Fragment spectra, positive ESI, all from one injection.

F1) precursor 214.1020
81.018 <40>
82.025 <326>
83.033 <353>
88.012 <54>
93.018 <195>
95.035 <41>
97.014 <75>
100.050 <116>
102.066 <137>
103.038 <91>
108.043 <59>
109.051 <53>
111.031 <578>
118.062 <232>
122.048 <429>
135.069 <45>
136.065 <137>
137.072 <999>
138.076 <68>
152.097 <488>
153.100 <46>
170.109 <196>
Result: By mass alone: 102.066 C3H8N3O+, 100.050 C3H6N3O+. RT 0.3 min.

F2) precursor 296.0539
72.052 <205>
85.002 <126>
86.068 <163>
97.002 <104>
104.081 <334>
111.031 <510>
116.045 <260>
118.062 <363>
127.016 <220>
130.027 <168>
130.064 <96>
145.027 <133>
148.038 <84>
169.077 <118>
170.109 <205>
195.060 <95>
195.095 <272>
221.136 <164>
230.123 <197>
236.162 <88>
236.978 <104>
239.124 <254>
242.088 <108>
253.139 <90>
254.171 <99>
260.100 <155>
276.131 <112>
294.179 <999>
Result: By mass alone: 130.064 C9H8N+, 104.081 C3H10N3O+. RT 0.3 min.

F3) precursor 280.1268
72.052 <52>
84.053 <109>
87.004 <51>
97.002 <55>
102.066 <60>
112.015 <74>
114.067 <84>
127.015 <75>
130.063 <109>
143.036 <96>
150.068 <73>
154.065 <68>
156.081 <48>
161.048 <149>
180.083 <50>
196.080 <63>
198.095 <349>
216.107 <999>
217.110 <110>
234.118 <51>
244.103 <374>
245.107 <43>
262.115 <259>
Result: Neutral losses: H2O to 262.115. By mass alone: 102.066 C3H8N3O+. RT 0.3 min.

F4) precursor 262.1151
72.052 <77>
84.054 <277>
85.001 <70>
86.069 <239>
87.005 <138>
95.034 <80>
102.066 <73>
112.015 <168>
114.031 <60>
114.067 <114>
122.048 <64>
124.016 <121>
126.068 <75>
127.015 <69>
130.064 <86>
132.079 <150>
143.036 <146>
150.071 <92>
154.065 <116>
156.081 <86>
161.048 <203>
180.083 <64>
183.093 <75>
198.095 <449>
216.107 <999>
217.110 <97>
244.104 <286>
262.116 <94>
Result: Neutral losses: H2O to 244.104. By mass alone: 102.066 C3H8N3O+. RT 0.4 min.

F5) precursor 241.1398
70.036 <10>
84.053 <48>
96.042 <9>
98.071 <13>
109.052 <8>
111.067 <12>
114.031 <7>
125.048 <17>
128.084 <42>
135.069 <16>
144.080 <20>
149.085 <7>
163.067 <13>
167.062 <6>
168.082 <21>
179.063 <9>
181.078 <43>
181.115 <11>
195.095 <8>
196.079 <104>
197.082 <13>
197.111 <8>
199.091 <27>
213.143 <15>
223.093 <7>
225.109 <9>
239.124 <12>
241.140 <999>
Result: Neutral losses: CO to 213.143. By mass alone: 144.080 C10H10N+, 98.071 C4H8N3+. RT 0.4 min.

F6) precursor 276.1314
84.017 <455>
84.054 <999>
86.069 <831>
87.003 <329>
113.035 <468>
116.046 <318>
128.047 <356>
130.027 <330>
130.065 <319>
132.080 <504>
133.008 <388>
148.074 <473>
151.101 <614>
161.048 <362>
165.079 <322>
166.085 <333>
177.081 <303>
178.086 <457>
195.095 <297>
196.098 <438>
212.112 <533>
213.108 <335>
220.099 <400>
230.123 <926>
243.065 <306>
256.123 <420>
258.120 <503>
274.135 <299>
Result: Neutral losses: H2O to 258.120. RT 0.5 min.

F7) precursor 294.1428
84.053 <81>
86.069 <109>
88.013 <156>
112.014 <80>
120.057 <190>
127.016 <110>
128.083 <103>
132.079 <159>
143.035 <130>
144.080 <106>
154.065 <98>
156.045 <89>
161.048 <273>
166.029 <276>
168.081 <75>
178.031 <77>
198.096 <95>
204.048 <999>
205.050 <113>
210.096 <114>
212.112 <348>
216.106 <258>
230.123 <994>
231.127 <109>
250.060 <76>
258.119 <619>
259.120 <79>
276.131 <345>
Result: Neutral losses: H2O to 276.131. By mass alone: 144.080 C10H10N+. RT 0.5 min.

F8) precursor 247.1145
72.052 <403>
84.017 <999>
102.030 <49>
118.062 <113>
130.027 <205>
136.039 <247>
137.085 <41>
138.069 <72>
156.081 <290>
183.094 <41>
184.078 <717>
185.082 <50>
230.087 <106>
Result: Neutral losses: NH3 to 230.087. RT 0.5 min.

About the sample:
Organism listed for the study: Several mushrooms species
Instrument: impact HD
Study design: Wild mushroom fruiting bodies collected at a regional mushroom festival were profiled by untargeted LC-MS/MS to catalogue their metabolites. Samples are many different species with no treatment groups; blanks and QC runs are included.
Extract: methanol
Setting: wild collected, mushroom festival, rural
Material: mushroom fruiting body tissue
Dataset: Mount Pisgah Mushrooms 2019 Samples
